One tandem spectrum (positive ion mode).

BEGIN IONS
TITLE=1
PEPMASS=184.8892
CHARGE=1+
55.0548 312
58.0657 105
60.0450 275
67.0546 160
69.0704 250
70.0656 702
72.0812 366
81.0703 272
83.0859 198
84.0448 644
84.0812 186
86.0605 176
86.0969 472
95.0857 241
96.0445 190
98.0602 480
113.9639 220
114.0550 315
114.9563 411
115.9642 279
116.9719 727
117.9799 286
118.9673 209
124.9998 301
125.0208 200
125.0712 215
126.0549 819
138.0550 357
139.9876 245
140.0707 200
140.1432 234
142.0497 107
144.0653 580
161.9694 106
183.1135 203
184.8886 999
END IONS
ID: Formula: undetermined. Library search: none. RT = 339 s

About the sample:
Acquired on: Q Exactive Plus
Sample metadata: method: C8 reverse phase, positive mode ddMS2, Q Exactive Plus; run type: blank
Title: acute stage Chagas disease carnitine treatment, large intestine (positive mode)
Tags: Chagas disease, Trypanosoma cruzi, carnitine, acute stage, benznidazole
